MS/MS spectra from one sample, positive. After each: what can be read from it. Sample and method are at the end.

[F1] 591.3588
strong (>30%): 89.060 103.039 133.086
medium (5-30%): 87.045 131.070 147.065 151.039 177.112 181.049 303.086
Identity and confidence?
[M+H]+ of C26H54O14; best candidate, uncertain: HO-PEG13-OH, OCCOCCOCCOCCOCCOCCOCCOCCOCCOCCOCCOCCOCCO. Class: Organooxygen compounds. Retention 2.5 min.
Peaks: 87.045: C4H7O2+; 89.060: C4H9O2+; 103.039: C4H7O3+; 131.070: C6H11O3+; 133.086: C6H13O3+; 147.065: C6H11O4+; 151.039: C8H7O3+; 177.112: C8H17O4+; 181.049: C9H9O4+
Structure candidates for C26H54O14 [M+H]+, most likely first: HO-PEG13-OH, OCCOCCOCCOCCOCCOCCOCCOCCOCCOCCOCCOCCOCCO 67%; none of these 33%

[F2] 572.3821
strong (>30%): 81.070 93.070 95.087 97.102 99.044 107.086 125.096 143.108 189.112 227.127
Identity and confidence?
Fragments with one fitting formula: 125.096 C8H13O+, 107.086 C8H11+, 99.044 C5H7O2+, 97.102 C7H13+, 93.070 C7H9+, 81.070 C6H9+. Retention 4.5 min.

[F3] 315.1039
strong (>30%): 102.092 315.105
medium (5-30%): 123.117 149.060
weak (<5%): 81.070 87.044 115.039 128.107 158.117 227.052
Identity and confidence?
Tentative composition C12H20NaO8+. This spectrum alone may not be enough to confirm it. Retention 1.6 min.

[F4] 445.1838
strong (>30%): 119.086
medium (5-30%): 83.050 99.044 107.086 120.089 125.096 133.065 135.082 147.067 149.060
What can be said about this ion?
C24H29O8+; most likely C24H28O8 as [M+H]+. No structure assigned. Retention 4.0 min.
Peaks: 83.050: C5H7O+; 99.044: C5H7O2+; 107.086: C8H11+; 119.086: C9H11+; 125.096: C8H13O+; 133.065: C9H9O+; 149.060: C9H9O2+

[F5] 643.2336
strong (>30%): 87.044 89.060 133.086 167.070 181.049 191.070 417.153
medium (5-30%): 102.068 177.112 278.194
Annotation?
Fragments with one fitting formula: 133.086 C6H13O3+, 89.060 C4H9O2+, 87.044 C4H7O2+. Retention 3.9 min.

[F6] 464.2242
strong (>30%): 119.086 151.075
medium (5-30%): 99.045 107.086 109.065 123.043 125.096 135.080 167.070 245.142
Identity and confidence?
Fragments with one fitting formula: 135.080 C9H11O+, 125.096 C8H13O+, 119.086 C9H11+, 109.065 C7H9O+, 107.086 C8H11+. Retention 4.2 min.

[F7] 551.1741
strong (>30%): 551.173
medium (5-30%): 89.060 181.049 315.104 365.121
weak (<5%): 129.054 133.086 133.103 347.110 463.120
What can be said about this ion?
Fragments with one fitting formula: 133.086 C6H13O3+, 89.060 C4H9O2+. Retention 3.2 min.

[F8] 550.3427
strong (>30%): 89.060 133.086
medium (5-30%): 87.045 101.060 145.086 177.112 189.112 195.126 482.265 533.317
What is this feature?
Tentatively OCCOCCOCCOCC(COCCOCCO)(COCCOCCO)COCCOCCO or a related isomer (C23H48O13, [M+NH4]+). Retention 2.2 min.
Peaks: 87.045: C4H7O2+; 89.060: C4H9O2+; 101.060: C5H9O2+; 133.086: C6H13O3+; 145.086: C7H13O3+; 177.112: C8H17O4+; 189.112: C9H17O4+; 533.317: C23H49O13+ (NH3 lost)

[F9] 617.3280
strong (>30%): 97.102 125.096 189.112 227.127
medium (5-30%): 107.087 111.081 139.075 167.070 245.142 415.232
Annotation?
Fragments with one fitting formula: 125.096 C8H13O+, 111.081 C7H11O+, 97.102 C7H13+. Ranked ion formulas (unconfirmed): C29H49N2O12+ 0.26. Retention 4.5 min.

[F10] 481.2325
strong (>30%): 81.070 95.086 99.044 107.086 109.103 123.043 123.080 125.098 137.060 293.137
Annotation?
Fragments with one fitting formula: 123.080 C8H11O+, 107.086 C8H11+, 99.044 C5H7O2+, 95.086 C7H11+, 81.070 C6H9+. Retention 4.4 min.

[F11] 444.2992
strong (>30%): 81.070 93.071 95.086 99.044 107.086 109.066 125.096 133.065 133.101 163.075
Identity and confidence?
Fragments with one fitting formula: 133.101 C10H13+, 125.096 C8H13O+, 107.086 C8H11+, 99.044 C5H7O2+, 95.086 C7H11+, 81.070 C6H9+. Retention 4.3 min.

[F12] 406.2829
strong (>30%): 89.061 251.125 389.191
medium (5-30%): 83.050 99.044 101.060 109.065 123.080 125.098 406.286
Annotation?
Fragments with one fitting formula: 123.080 C8H11O+, 109.065 C7H9O+, 101.060 C5H9O2+, 99.044 C5H7O2+, 83.050 C5H7O+. Retention 3.3 min.

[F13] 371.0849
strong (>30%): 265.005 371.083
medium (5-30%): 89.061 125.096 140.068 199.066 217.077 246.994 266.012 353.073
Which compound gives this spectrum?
Ranked ion formulas (unconfirmed): C19H13F2N2O4+ 0.52. The first would be C19H12F2N2O4 as [M+H]+. Under C19H13F2N2O4+: peaks explained: 353.073 C19H11F2N2O3+, 199.066 C12H8FN2+. Retention 1.0 min.

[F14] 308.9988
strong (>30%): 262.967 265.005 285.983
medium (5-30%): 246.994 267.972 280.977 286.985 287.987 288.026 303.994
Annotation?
Likely iron adduct ion: FeC11H13N2O3S+. Retention 1.1 min.

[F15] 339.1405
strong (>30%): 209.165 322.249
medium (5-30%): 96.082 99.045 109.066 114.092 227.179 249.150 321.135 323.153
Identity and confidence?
Fragments with one fitting formula: 114.092 C6H12NO+. Retention 2.0 min.

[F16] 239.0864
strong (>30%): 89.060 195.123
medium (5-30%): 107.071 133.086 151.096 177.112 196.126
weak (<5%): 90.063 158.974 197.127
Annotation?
Fragments with one fitting formula: 107.071 C4H11O3+. Retention 0.6 min.

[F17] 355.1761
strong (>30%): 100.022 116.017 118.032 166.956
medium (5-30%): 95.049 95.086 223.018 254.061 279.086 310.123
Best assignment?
Fragments with one fitting formula: 95.086 C7H11+, 95.049 C6H7O+. Retention 4.2 min.

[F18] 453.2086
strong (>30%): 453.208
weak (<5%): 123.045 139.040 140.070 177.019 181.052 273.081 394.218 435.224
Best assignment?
The ion is C18H38KO10+. This ion alone may not settle the call. Retention 2.2 min.

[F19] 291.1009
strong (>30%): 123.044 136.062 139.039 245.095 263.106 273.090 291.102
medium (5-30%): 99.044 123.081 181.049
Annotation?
Tentative composition C19H15O3+. Retention 2.4 min.

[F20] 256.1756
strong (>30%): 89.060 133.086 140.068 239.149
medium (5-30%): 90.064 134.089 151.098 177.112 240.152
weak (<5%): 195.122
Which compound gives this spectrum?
[M+NH4]+ of C10H22O6, probably pentaethylene glycol, OCCOCCOCCOCCOCCO. Class: Organooxygen compounds. Retention 0.7 min.
Peaks: 89.060: C4H9O2+ (piece *CCOCCO); 133.086: C6H13O3+ (piece *CCOCCOCCO); 177.112: C8H17O4+ (piece *CCOCCOCCOCCO); 195.122: C8H19O5+ (piece *OCCOCCOCCOCCO); 239.149: C10H23O6+ (NH3 lost)
Structure candidates for C10H22O6 [M+NH4]+, most likely first: pentaethylene glycol, OCCOCCOCCOCCOCCO 81%; none of these 19%

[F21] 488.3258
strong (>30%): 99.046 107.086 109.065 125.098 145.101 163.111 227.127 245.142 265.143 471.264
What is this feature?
Fragments with one fitting formula: 145.101 C11H13+, 109.065 C7H9O+, 107.086 C8H11+. Retention 3.9 min.

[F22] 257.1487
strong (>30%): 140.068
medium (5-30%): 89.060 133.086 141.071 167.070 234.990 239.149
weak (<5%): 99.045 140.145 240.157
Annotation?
Fragments with one fitting formula: 133.086 C6H13O3+, 89.060 C4H9O2+. Retention 0.7 min.

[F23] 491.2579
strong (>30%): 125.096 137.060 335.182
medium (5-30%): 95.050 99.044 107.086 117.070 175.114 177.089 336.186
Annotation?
Fragments with one fitting formula: 117.070 C9H9+, 107.086 C8H11+, 99.044 C5H7O2+, 95.050 C6H7O+. Retention 3.9 min.

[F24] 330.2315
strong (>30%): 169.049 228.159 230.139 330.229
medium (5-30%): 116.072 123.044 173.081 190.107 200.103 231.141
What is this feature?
Fragments with one fitting formula: 123.044 C7H7O2+. Retention 2.0 min.

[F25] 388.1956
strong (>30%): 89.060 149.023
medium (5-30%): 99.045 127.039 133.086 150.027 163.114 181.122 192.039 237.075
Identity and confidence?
Tentative composition C18H30NO8+. Retention 2.6 min.
Peaks: 89.060: C4H9O2+; 127.039: C6H7O3+; 133.086: C6H13O3+; 149.023: C8H5O3+; 181.122: C11H17O2+

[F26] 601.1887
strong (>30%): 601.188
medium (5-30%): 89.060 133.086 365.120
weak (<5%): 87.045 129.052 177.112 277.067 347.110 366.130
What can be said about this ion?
[M+Na]+ of C28H34O13; best candidate, uncertain: O=C(OCCOCCO)c1ccccc1C(=O)OCCOCCOC(=O)c1ccccc1C(=O)OCCOCCO. Retention 3.7 min.
Peaks: 87.045: C4H7O2+; 89.060: C4H9O2+; 129.052: C4H10NaO3+; 133.086: C6H13O3+; 177.112: C8H17O4+; 277.067: C12H14NaO6+; 347.110: C16H20NaO7+; 365.120: C16H22NaO8+; 601.188: C28H34NaO13+ (precursor)
Structure candidates for C28H34O13 [M+Na]+, most likely first: O=C(OCCOCCO)c1ccccc1C(=O)OCCOCCOC(=O)c1ccccc1C(=O)OCCOCCO 59%; none of these 41%

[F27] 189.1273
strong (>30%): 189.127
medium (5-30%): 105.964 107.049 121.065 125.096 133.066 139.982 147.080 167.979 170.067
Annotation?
Tentative composition C13H17O+. This spectrum alone may not be enough to confirm it. Retention 4.1 min.

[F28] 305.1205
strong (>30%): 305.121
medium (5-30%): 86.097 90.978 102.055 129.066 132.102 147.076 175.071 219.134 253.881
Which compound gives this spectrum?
Fragments with one fitting formula: 147.076 C5H11N2O3+, 129.066 C5H9N2O2+, 102.055 C4H8NO2+, 86.097 C5H12N+. Retention 0.6 min.

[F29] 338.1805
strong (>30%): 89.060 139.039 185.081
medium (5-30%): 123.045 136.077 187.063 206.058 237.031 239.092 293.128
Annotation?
C15H24N5O4+; most likely C15H23N5O4 as [M+H]+. No structure assigned. A better scan would help confirm this. Retention 1.7 min.
Peaks: 139.039: C7H7O3+; 185.081: C9H13O4+; 187.063: C11H9NO2+•
Structure candidates for C15H23N5O4 [M+H]+, most likely first: Kyotorphin, N=C(N)NCCCC(NC(=O)C(N)Cc1ccc(O)cc1)C(=O)O 34%; none of these 66%

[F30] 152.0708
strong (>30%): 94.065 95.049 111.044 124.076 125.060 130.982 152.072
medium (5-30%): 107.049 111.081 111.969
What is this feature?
The ion is C8H10NO2+. Retention 0.5 min.
Peaks: 94.065: C6H8N+ (C2H2O2 lost); 95.049: C6H7O+ (C2H3NO lost); 107.049: C7H7O+ (CH3NO lost); 111.044: C6H7O2+ (C2H3N lost); 124.076: C7H10NO+ (CO lost); 125.060: C7H9O2+ (HCN lost); 152.072: C8H10NO2+ (precursor)

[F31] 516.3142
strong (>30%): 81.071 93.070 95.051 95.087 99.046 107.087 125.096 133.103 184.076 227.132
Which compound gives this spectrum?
Fragments with one fitting formula: 125.096 C8H13O+, 93.070 C7H9+, 81.071 C6H9+. Retention 4.4 min.

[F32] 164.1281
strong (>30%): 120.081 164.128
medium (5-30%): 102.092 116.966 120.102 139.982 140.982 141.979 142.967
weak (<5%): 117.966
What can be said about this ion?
Tentative composition C7H18NO3+. This spectrum alone may not be enough to confirm it. Retention 0.8 min.

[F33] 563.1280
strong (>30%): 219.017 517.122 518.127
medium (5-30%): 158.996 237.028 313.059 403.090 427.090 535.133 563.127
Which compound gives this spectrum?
Precursor loses CO to 535.133, CH2O2 to 517.122. Retention 1.8 min.

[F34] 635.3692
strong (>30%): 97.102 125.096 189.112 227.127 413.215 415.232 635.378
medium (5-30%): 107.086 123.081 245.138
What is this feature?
Fragments with one fitting formula: 125.096 C8H13O+, 123.081 C8H11O+, 107.086 C8H11+, 97.102 C7H13+. Retention 4.4 min.

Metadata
Source given for the study: environmental samples
Acquired on: Q Exactive
Preparation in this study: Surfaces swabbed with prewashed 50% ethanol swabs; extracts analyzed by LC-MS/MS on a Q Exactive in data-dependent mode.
Material: surface swab
Setting: roommates apartment
Extract: 50% ethanol swab
Study: MS Human Habitat Group 4
MassIVE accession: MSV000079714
